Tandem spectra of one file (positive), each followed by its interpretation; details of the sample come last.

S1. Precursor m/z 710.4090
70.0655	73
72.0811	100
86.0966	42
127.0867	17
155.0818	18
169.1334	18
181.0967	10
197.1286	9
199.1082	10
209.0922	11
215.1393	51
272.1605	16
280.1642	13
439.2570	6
Likely CC(C)CC(NC(=O)C(NC(=O)C1CCCN1C(=O)C(N)CCC(=O)O)C(C)C)C(=O)NCC(=O)N1CCCC1C(=O)NC(C(=O)O)C(C)C or a close isomer (C33H55N7O10, [M+H]+). RT 3.1 min.
Ranked candidates for C33H55N7O10 [M+H]+: CC(C)CC(NC(=O)C(NC(=O)C1CCCN1C(=O)C(N)CCC(=O)O)C(C)C)C(=O)NCC(=O)N1CCCC1C(=O)NC(C(=O)O)C(C)C: 0.74 | not listed: 0.26
Assigned peaks: 70.0655 C4H8N+ | 72.0811 C4H10N+ | 86.0966 C5H12N+ | 127.0867 C6H11N2O+ | 155.0818 C7H11N2O2+ | 169.1334 C9H17N2O+ | 181.0967 C9H13N2O2+ | 197.1286 C10H17N2O2+ | 199.1082 C9H15N2O3+ | 209.0922 C10H13N2O3+ | 215.1393 C10H19N2O3+ | 272.1605 C12H22N3O4+

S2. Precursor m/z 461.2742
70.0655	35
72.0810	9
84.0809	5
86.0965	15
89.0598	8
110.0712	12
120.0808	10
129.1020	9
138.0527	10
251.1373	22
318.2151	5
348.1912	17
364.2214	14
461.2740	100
Likely formula C22H38N4O5 ([M+Na]+, ion C22H38N4NaO5+). Likely class: Polypeptides. RT 3.1 min.
Assigned peaks: 70.0655 C4H8N+ | 72.0810 C4H10N+ | 84.0809 C5H10N+ | 86.0965 C5H12N+ | 110.0712 C5H8N3+ | 120.0808 C8H10N+ | 129.1020 C6H13N2O+ | 138.0527 C5H9NNaO2+ | 251.1373 C11H20N2NaO3+ | 318.2151 C16H29N3NaO2+ | 364.2214 C17H31N3NaO4+ (loss of C5H7NO) | 461.2740 C22H38N4NaO5+ precursor

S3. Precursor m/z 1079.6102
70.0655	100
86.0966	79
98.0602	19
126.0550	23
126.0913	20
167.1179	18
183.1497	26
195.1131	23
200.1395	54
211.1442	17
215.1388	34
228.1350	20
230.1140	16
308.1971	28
Tentatively CCC(C)C(NC(=O)C(N)CC(N)=O)C(=O)N1CCCC1C(=O)N1CCCC1C(=O)NC(CC(C)C)C(=O)NC(C(=O)NC(CCC(N)=O)C(=O)NC(C(=O)N1CCCC1C(=O)NC(C(=O)O)C(C)C)C(C)O)C(C)O or a related isomer (C49H82N12O15, [M+H]+). RT 3.2 min.
Ranked candidates for C49H82N12O15 [M+H]+: CCC(C)C(NC(=O)C(N)CC(N)=O)C(=O)N1CCCC1C(=O)N1CCCC1C(=O)NC(CC(C)C)C(=O)NC(C(=O)NC(CCC(N)=O)C(=O)NC(C(=O)N1CCCC1C(=O)NC(C(=O)O)C(C)C)C(C)O)C(C)O: 0.25 | not listed: 0.75
Assigned peaks: 70.0655 C4H8N+ | 86.0966 C5H12N+ | 98.0602 C5H8NO+ | 126.0550 C6H8NO2+ | 126.0913 C7H12NO+ | 167.1179 C9H15N2O+ | 183.1497 C10H19N2O+ | 195.1131 C10H15N2O2+ | 200.1395 C9H18N3O2+ | 211.1442 C11H19N2O2+ | 215.1388 C10H19N2O3+ | 228.1350 C10H18N3O3+ | 230.1140 C9H16N3O4+ | 308.1971 C16H26N3O3+

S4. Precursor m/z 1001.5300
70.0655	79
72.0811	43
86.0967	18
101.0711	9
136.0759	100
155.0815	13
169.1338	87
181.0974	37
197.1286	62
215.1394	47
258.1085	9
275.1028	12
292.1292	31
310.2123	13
Likely CC(C)CC(NC(=O)C(NC(=O)C1CCCN1C(=O)C(CCC(=O)O)NC(=O)C(CCC(N)=O)NC(=O)C(N)Cc1ccc(O)cc1)C(C)C)C(=O)NCC(=O)N1CCCC1C(=O)NC(C(=O)O)C(C)C or a close isomer (C47H72N10O14, [M+H]+). Likely class: Carboxylic acids and derivatives. RT 3.2 min.
Ranked candidates for C47H72N10O14 [M+H]+: CC(C)CC(NC(=O)C(NC(=O)C1CCCN1C(=O)C(CCC(=O)O)NC(=O)C(CCC(N)=O)NC(=O)C(N)Cc1ccc(O)cc1)C(C)C)C(=O)NCC(=O)N1CCCC1C(=O)NC(C(=O)O)C(C)C: 0.74 | not listed: 0.26
Assigned peaks: 70.0655 C4H8N+ | 72.0811 C4H10N+ | 86.0967 C5H12N+ | 101.0711 C4H9N2O+ | 136.0759 C8H10NO+ | 155.0815 C7H11N2O2+ | 169.1338 C9H17N2O+ | 181.0974 C9H13N2O2+ | 197.1286 C10H17N2O2+ | 215.1394 C10H19N2O3+ | 258.1085 C10H16N3O5+ | 275.1028 C14H15N2O4+ | 292.1292 C14H18N3O4+ | 310.2123 C16H28N3O3+

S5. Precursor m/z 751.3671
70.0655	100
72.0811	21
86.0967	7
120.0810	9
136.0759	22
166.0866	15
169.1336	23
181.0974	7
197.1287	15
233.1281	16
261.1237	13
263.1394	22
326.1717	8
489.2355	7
Tentatively CC(C)C(NC(=O)C1CCCN1C(=O)C(N)Cc1ccc(O)cc1)C(=O)NC(CCC(=O)O)C(=O)N1CCCC1C(=O)NC(Cc1ccccc1)C(=O)O or a related isomer (C38H50N6O10, [M+H]+). Likely class: Carboxylic acids and derivatives. RT 3.3 min.
Ranked candidates for C38H50N6O10 [M+H]+: CC(C)C(NC(=O)C1CCCN1C(=O)C(N)Cc1ccc(O)cc1)C(=O)NC(CCC(=O)O)C(=O)N1CCCC1C(=O)NC(Cc1ccccc1)C(=O)O: 0.63 | not listed: 0.37
Assigned peaks: 70.0655 C4H8N+ | 72.0811 C4H10N+ | 86.0967 C5H12N+ | 120.0810 C8H10N+ | 136.0759 C8H10NO+ | 166.0866 C9H12NO2+ | 169.1336 C9H17N2O+ | 181.0974 C9H13N2O2+ | 197.1287 C10H17N2O2+ | 233.1281 C13H17N2O2+ | 261.1237 C14H17N2O3+ | 263.1394 C14H19N2O3+ | 326.1717 C15H24N3O5+ | 489.2355 C24H33N4O7+

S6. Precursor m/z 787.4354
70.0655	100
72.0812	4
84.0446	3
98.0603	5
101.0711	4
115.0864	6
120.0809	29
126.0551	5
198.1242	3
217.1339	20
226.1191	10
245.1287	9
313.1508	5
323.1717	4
Best ion formula, uncertain: C38H59N8O10+. Likely class: Polypeptides. RT 3.3 min.
Assigned peaks: 70.0655 C4H8N+ | 72.0812 C4H10N+ | 98.0603 C5H8NO+ | 101.0711 C4H9N2O+ | 115.0864 C5H11N2O+ | 120.0809 C8H10N+ | 126.0551 C6H8NO2+ | 217.1339 C13H17N2O+ | 226.1191 C10H16N3O3+ | 245.1287 C14H17N2O2+

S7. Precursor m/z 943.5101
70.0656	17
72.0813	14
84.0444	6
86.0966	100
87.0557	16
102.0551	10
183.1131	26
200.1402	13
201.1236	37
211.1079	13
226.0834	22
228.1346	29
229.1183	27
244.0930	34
Best ion formula, uncertain: C41H71N10O15+. RT 3.3 min.
Assigned peaks: 70.0656 C4H8N+ | 72.0813 C4H10N+ | 84.0444 C4H6NO+ | 86.0966 C5H12N+ | 87.0557 C3H7N2O+ | 102.0551 C4H8NO2+ | 183.1131 C9H15N2O2+ | 200.1402 C9H18N3O2+ | 201.1236 C9H17N2O3+ | 211.1079 C10H15N2O3+ | 228.1346 C10H18N3O3+ | 229.1183 C10H17N2O4+ | 244.0930 C9H14N3O5+

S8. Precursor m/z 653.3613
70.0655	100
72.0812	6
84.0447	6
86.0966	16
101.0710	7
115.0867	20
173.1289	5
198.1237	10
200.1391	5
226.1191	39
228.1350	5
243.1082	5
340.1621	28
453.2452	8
Likely formula C29H48N8O9 ([M+H]+, ion C29H49N8O9+). RT 3.4 min.
Assigned peaks: 70.0655 C4H8N+ | 72.0812 C4H10N+ | 84.0447 C4H6NO+ | 86.0966 C5H12N+ | 101.0710 C4H9N2O+ | 115.0867 C5H11N2O+ | 173.1289 C8H17N2O2+ | 198.1237 C9H16N3O2+ | 200.1391 C9H18N3O2+ | 226.1191 C10H16N3O3+ | 228.1350 C10H18N3O3+ | 340.1621 C14H22N5O5+ | 453.2452 C20H33N6O6+

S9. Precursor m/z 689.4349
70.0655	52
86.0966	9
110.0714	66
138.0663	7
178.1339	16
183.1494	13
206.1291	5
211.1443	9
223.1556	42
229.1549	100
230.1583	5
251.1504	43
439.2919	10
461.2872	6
Tentatively CC(C)CC(NC(=O)C1CCCN1C(=O)C(CC(C)C)NC(=O)C1CCCN1C(=O)C(CC(C)C)NC(=O)C(N)Cc1cnc[nH]1)C(=O)O or a related isomer (C34H56N8O7, [M+H]+). RT 3.4 min.
Ranked candidates for C34H56N8O7 [M+H]+: CC(C)CC(NC(=O)C1CCCN1C(=O)C(CC(C)C)NC(=O)C1CCCN1C(=O)C(CC(C)C)NC(=O)C(N)Cc1cnc[nH]1)C(=O)O: 0.31 | CC(C)CC(N)C(=O)NC(Cc1cnc[nH]1)C(=O)NC(CC(C)C)C(=O)N1CCCC1C(=O)NC(CC(C)C)C(=O)N1CCCC1C(=O)O: 0.04 | not listed: 0.65
Assigned peaks: 70.0655 C4H8N+ | 86.0966 C5H12N+ | 110.0714 C5H8N3+ | 138.0663 C6H8N3O+ | 178.1339 C10H16N3+ | 183.1494 C10H19N2O+ | 206.1291 C11H16N3O+ | 211.1443 C11H19N2O2+ | 223.1556 C11H19N4O+ | 229.1549 C11H21N2O3+ | 251.1504 C12H19N4O2+ | 461.2872 C23H37N6O4+

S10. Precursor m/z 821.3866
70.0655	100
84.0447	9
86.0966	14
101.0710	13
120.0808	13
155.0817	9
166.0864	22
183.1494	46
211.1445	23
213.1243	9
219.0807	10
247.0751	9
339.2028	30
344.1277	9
Tentatively CCC(C)C(NC(=O)C1CCCN1C(=O)C(CCSC)NC(=O)C(N)CC(=O)O)C(=O)NC(CCC(N)=O)C(=O)NC(C)C(=O)NC(Cc1ccccc1)C(=O)O or a related isomer (C37H56N8O11S, [M+H]+). Likely class: Carboxylic acids and derivatives. RT 3.4 min.
Ranked candidates for C37H56N8O11S [M+H]+: CCC(C)C(NC(=O)C1CCCN1C(=O)C(CCSC)NC(=O)C(N)CC(=O)O)C(=O)NC(CCC(N)=O)C(=O)NC(C)C(=O)NC(Cc1ccccc1)C(=O)O: 0.20 | not listed: 0.80
Assigned peaks: 70.0655 C4H8N+ | 84.0447 C4H6NO+ | 86.0966 C5H12N+ | 101.0710 C4H9N2O+ | 120.0808 C8H10N+ | 155.0817 C7H11N2O2+ | 183.1494 C10H19N2O+

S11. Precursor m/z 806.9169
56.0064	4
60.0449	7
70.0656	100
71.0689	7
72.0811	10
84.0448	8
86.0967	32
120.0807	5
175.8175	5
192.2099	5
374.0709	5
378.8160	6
Fragments with one fitting formula: 120.0807 C8H10N+, 86.0967 C5H12N+, 84.0448 C4H6NO+, 72.0811 C4H10N+, 70.0656 C4H8N+, 60.0449 C2H6NO+. Often a marker: 86.0967 (leucine or isoleucine immonium), 70.0656 (proline immonium); isomers are possible. RT 3.4 min.

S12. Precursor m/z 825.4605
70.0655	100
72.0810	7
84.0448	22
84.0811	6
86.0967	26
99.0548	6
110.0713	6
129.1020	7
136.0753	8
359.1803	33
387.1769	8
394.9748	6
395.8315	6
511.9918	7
Fragments with one fitting formula: 110.0713 C5H8N3+, 99.0548 C4H7N2O+, 86.0967 C5H12N+, 84.0811 C5H10N+, 84.0448 C4H6NO+, 72.0810 C4H10N+, 70.0655 C4H8N+. Often a marker: 86.0967 (leucine or isoleucine immonium), 84.0448 (glutamate or glutamine fragment), 70.0655 (proline immonium); isomers are possible. RT 3.5 min.

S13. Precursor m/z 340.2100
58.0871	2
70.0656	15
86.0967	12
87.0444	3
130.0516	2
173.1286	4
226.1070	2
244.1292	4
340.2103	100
Best ion formula, uncertain: C16H31NNaO5+. Another ion of the same compound would help confirm this. RT 3.5 min.
Assigned peaks: 70.0656 C4H8N+ | 86.0967 C5H12N+ | 87.0444 C4H7O2+ | 340.2103 C16H31NNaO5+ precursor

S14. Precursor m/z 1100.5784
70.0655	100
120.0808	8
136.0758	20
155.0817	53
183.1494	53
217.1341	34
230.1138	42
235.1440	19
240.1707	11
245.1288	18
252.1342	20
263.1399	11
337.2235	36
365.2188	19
Tentatively CCC(C)C(NC(=O)C1CCCN1C(=O)CNC(=O)C1CCCN1C(=O)C(Cc1ccccc1)NC(=O)C1CCCN1C(=O)C(Cc1ccc(O)cc1)NC(=O)C(N)C(C)C)C(=O)N1CCCC1C(=O)NC(CC(N)=O)C(=O)O or a related isomer (C55H77N11O13, [M+H]+). Likely class: Carboxylic acids and derivatives. RT 3.5 min.
Ranked candidates for C55H77N11O13 [M+H]+: CCC(C)C(NC(=O)C1CCCN1C(=O)CNC(=O)C1CCCN1C(=O)C(Cc1ccccc1)NC(=O)C1CCCN1C(=O)C(Cc1ccc(O)cc1)NC(=O)C(N)C(C)C)C(=O)N1CCCC1C(=O)NC(CC(N)=O)C(=O)O: 0.56 | not listed: 0.44
Assigned peaks: 70.0655 C4H8N+ | 120.0808 C8H10N+ | 136.0758 C8H10NO+ | 155.0817 C7H11N2O2+ | 183.1494 C10H19N2O+ | 217.1341 C13H17N2O+ | 230.1138 C9H16N3O4+ | 235.1440 C13H19N2O2+ | 240.1707 C12H22N3O2+ | 245.1288 C14H17N2O2+ | 252.1342 C12H18N3O3+ | 263.1399 C14H19N2O3+

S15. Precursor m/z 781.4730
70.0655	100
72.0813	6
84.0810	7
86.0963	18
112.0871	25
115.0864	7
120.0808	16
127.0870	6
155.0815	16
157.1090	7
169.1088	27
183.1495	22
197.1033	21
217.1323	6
Fragments with one fitting formula: 169.1088 C7H13N4O+, 155.0815 C7H11N2O2+, 127.0870 C6H11N2O+, 120.0808 C8H10N+, 115.0864 C5H11N2O+, 112.0871 C5H10N3+, 86.0963 C5H12N+, 84.0810 C5H10N+, 72.0813 C4H10N+, 70.0655 C4H8N+. Often a marker: 120.0808 (phenylalanine immonium), 86.0963 (leucine or isoleucine immonium), 70.0655 (proline immonium); isomers are possible. RT 3.6 min.

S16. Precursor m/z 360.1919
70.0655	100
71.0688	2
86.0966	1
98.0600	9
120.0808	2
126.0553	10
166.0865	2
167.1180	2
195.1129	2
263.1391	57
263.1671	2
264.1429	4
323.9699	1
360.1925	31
Tentatively Pro-Pro-Phe, O=C(O)C(Cc1ccccc1)NC(=O)C1CCCN1C(=O)C1CCCN1 or a related isomer (C19H25N3O4, [M+H]+). Likely class: Polypeptides. RT 3.6 min.
Ranked candidates for C19H25N3O4 [M+H]+: Pro-Pro-Phe, O=C(O)C(Cc1ccccc1)NC(=O)C1CCCN1C(=O)C1CCCN1: 0.56 | Pro-Phe-Pro, O=C(NC(Cc1ccccc1)C(=O)N1CCCC1C(=O)O)C1CCCN1: 0.04 | not listed: 0.40
Assigned peaks: 70.0655 C4H8N+ | 98.0600 C5H8NO+ | 126.0553 C6H8NO2+ | 263.1391 C14H19N2O3+ (loss of C5H7NO) | 360.1925 C19H26N3O4+ precursor

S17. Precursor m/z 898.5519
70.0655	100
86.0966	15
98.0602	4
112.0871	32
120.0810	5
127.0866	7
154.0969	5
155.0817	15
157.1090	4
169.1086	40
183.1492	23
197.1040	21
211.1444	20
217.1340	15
Tentatively CCC(C)C(NC(=O)C1CCCN1C(=O)C(Cc1ccccc1)NC(=O)C1CCCN1C(=O)CNC(=O)C(N)CCCN=C(N)N)C(=O)NC(CC(C)C)C(=O)NC(C(=O)O)C(C)C or a related isomer (C44H71N11O9, [M+H]+). Likely class: Polypeptides. RT 3.6 min.
Ranked candidates for C44H71N11O9 [M+H]+: CCC(C)C(NC(=O)C1CCCN1C(=O)C(Cc1ccccc1)NC(=O)C1CCCN1C(=O)CNC(=O)C(N)CCCN=C(N)N)C(=O)NC(CC(C)C)C(=O)NC(C(=O)O)C(C)C: 0.15 | CCC(C)C(NC(=O)C(NC(=O)C1CCCN1C(=O)C(Cc1ccccc1)NC(=O)C1CCCN1C(=O)CNC(=O)C(N)CCCN=C(N)N)C(C)CC)C(=O)NC(C(=O)O)C(C)C: 0.04 | CC(C)CC(NC(=O)C(CC(C)C)NC(=O)C1CCCN1C(=O)C(Cc1ccccc1)NC(=O)C1CCCN1C(=O)CNC(=O)C(N)CCCN=C(N)N)C(=O)NC(C(=O)O)C(C)C (in silico): 0.03 | not listed: 0.78
Assigned peaks: 70.0655 C4H8N+ | 86.0966 C5H12N+ | 112.0871 C5H10N3+ | 120.0810 C8H10N+ | 127.0866 C6H11N2O+ | 154.0969 C7H12N3O+ | 155.0817 C7H11N2O2+ | 169.1086 C7H13N4O+ | 183.1492 C10H19N2O+ | 197.1040 C8H13N4O2+ | 211.1444 C11H19N2O2+ | 217.1340 C13H17N2O+

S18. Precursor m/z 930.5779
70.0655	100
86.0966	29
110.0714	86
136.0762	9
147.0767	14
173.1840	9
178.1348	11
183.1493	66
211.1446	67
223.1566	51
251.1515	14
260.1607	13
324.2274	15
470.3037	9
Fragments with one fitting formula: 147.0767 C5H11N2O3+, 136.0762 C8H10NO+, 110.0714 C5H8N3+, 86.0966 C5H12N+, 70.0655 C4H8N+. Often a marker: 110.0714 (histidine immonium), 86.0966 (leucine or isoleucine immonium), 70.0655 (proline immonium); isomers are possible. RT 3.6 min.

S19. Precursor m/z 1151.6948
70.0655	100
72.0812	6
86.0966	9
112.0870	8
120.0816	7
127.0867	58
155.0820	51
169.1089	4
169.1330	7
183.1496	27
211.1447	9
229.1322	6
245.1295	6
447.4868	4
Fragments with one fitting formula: 155.0820 C7H11N2O2+, 127.0867 C6H11N2O+, 120.0816 C8H10N+, 112.0870 C5H10N3+, 86.0966 C5H12N+, 72.0812 C4H10N+, 70.0655 C4H8N+. Often a marker: 70.0655 (proline immonium); isomers are possible. RT 3.8 min.

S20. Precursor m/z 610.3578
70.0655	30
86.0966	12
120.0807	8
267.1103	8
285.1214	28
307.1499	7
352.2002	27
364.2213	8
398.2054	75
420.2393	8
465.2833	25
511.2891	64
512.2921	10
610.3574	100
Tentatively CCC(C)C(NC(=O)C(NC(=O)C1CCCN1C(=O)C(N)Cc1ccccc1)C(C)CC)C(=O)NC(C(=O)O)C(C)C or a related isomer (C31H49N5O6, [M+Na]+). Likely class: Polypeptides. RT 3.8 min.
Assigned peaks: 70.0655 C4H8N+ | 86.0966 C5H12N+ | 120.0807 C8H10N+ | 267.1103 C14H16N2NaO2+ | 285.1214 C14H18N2NaO3+ | 352.2002 C19H27N3NaO2+ | 364.2213 C17H31N3NaO4+ | 465.2833 C25H38N4NaO3+ | 511.2891 C26H40N4NaO5+ (loss of C5H9NO) | 610.3574 C31H49N5NaO6+ precursor

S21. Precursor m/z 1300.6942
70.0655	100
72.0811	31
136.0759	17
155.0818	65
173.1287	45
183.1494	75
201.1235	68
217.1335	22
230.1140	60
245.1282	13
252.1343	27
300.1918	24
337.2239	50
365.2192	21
Best ion formula, uncertain: C64H94N13O16+. RT 3.8 min.
Assigned peaks: 70.0655 C4H8N+ | 72.0811 C4H10N+ | 136.0759 C8H10NO+ | 155.0818 C7H11N2O2+ | 173.1287 C8H17N2O2+ | 183.1494 C10H19N2O+ | 201.1235 C9H17N2O3+ | 217.1335 C13H17N2O+ | 230.1140 C9H16N3O4+ | 245.1282 C14H17N2O2+ | 252.1343 C12H18N3O3+ | 300.1918 C14H26N3O4+

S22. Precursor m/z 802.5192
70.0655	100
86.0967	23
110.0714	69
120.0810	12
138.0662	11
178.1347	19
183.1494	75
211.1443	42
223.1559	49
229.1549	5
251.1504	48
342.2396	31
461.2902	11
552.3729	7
Tentatively CC(C)CC(NC(=O)C(CC(C)C)NC(=O)C1CCCN1C(=O)C(CC(C)C)NC(=O)C1CCCN1C(=O)C(CC(C)C)NC(=O)C(N)Cc1cnc[nH]1)C(=O)O or a related isomer (C40H67N9O8, [M+H]+). RT 3.8 min.
Assigned peaks: 70.0655 C4H8N+ | 86.0967 C5H12N+ | 110.0714 C5H8N3+ | 120.0810 C8H10N+ | 138.0662 C6H8N3O+ | 178.1347 C10H16N3+ | 183.1494 C10H19N2O+ | 211.1443 C11H19N2O2+ | 223.1559 C11H19N4O+ | 229.1549 C11H21N2O3+ | 251.1504 C12H19N4O2+ | 552.3729 C23H50N7O8+

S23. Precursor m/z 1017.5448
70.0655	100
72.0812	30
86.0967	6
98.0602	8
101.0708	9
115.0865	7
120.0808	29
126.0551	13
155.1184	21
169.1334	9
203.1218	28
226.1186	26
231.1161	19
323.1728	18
Best ion formula, uncertain: C56H73N8O10+. RT 3.8 min.
Assigned peaks: 70.0655 C4H8N+ | 72.0812 C4H10N+ | 86.0967 C5H12N+ | 98.0602 C5H8NO+ | 101.0708 C4H9N2O+ | 115.0865 C5H11N2O+ | 120.0808 C8H10N+ | 126.0551 C6H8NO2+ | 155.1184 C8H15N2O+ | 169.1334 C9H17N2O+ | 226.1186 C10H16N3O3+

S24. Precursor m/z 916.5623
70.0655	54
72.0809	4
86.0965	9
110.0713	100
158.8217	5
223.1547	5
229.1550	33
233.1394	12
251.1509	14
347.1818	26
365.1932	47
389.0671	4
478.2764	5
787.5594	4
Fragments with one fitting formula: 110.0713 C5H8N3+, 86.0965 C5H12N+, 70.0655 C4H8N+. Often a marker: 110.0713 (histidine immonium), 70.0655 (proline immonium); isomers are possible. RT 3.9 min.

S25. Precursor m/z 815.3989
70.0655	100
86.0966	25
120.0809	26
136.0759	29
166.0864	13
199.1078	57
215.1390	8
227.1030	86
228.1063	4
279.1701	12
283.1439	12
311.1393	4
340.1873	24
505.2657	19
Tentatively CC(C)CC(NC(=O)C(CCC(=O)O)NC(=O)C1CCCN1C(=O)C(Cc1ccc(O)cc1)NC(=O)C(N)Cc1ccccc1)C(=O)NC(Cc1ccccc1)C(=O)O or a related isomer (C43H54N6O10, [M+H]+). RT 3.9 min.
Ranked candidates for C43H54N6O10 [M+H]+: CC(C)CC(NC(=O)C(CCC(=O)O)NC(=O)C1CCCN1C(=O)C(Cc1ccc(O)cc1)NC(=O)C(N)Cc1ccccc1)C(=O)NC(Cc1ccccc1)C(=O)O: 0.36 | not listed: 0.64
Assigned peaks: 70.0655 C4H8N+ | 86.0966 C5H12N+ | 120.0809 C8H10N+ | 136.0759 C8H10NO+ | 166.0864 C9H12NO2+ | 199.1078 C9H15N2O3+ | 215.1390 C10H19N2O3+ | 227.1030 C10H15N2O4+ | 279.1701 C15H23N2O3+ | 283.1439 C17H19N2O2+ | 311.1393 C18H19N2O3+ | 340.1873 C16H26N3O5+ | 505.2657 C25H37N4O7+

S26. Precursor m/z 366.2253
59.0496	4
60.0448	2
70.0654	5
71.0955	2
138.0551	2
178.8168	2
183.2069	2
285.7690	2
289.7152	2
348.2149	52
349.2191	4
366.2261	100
Best ion formula, uncertain: C18H33NNaO5+. RT 3.9 min.
Assigned peaks: 59.0496 C3H7O+ | 60.0448 C2H6NO+ | 70.0654 C4H8N+ | 138.0551 C7H8NO2+ | 348.2149 C18H31NNaO4+ (loss of H2O) | 366.2261 C18H33NNaO5+ precursor

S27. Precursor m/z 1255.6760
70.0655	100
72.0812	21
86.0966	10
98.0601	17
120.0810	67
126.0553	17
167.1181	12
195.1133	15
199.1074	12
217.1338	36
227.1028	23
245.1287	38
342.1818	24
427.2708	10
Fragments with one fitting formula: 167.1181 C9H15N2O+, 126.0553 C6H8NO2+, 120.0810 C8H10N+, 98.0601 C5H8NO+, 86.0966 C5H12N+, 72.0812 C4H10N+, 70.0655 C4H8N+. Often a marker: 120.0810 (phenylalanine immonium), 70.0655 (proline immonium); isomers are possible. RT 3.9 min.

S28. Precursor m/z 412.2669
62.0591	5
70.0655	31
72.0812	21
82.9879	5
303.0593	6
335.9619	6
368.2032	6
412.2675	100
Fragments with one fitting formula: 72.0812 C4H10N+, 70.0655 C4H8N+. Often a marker: 70.0655 (proline immonium); isomers are possible. Candidate ion formulas, none certain: C26H38NOS+ 0.18. RT 4.1 min.

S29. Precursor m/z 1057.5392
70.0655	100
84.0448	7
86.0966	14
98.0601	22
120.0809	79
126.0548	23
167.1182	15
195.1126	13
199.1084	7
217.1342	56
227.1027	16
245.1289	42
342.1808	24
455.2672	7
Fragments with one fitting formula: 167.1182 C9H15N2O+, 126.0548 C6H8NO2+, 120.0809 C8H10N+, 98.0601 C5H8NO+, 86.0966 C5H12N+, 84.0448 C4H6NO+, 70.0655 C4H8N+. Often a marker: 120.0809 (phenylalanine immonium), 70.0655 (proline immonium); isomers are possible. RT 4.1 min.

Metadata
Species: Homo sapiens
Acquired on: Q Exactive
Extract: 80% methanol
Time: waking
Material: saliva
Project: SEED - Saliva Dataset
Keywords: saliva, human, SEED
